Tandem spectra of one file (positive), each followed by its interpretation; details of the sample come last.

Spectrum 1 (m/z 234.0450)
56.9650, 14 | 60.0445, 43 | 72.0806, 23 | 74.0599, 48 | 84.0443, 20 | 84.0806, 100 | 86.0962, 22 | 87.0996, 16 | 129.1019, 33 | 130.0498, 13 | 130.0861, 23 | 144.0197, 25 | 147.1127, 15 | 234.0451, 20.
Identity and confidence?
Small ions: 60.0445 C2H6NO+. Ranked ion formulas (unconfirmed): C7H13N3O2PS+, score 0.10. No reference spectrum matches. Observed at 18 s.

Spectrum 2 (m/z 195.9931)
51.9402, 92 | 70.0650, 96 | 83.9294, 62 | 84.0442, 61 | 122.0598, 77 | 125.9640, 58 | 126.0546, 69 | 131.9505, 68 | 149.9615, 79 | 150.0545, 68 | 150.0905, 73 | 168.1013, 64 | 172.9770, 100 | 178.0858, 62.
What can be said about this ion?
No confident formula. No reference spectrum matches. Observed at 8 s.

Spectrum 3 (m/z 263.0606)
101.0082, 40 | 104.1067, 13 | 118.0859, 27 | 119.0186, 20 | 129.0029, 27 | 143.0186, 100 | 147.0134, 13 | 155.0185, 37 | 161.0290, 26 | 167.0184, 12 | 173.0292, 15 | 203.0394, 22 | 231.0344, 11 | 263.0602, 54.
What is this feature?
Losses from the precursor: CH4O to 231.0344, C2H4O2 to 203.0394, C6H10O5 to 101.0082. No confident formula. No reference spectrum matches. Observed at 20 s.

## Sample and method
Sample origin: Mus musculus
Instrument: Q Exactive
Preparation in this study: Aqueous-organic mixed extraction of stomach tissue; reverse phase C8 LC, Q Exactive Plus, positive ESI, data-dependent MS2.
Run details: method: C8 reverse phase, positive ESI, Q Exactive Plus, ddMS2; material: stomach tissue
Title: Mice GIMap Stomach Positive
Repository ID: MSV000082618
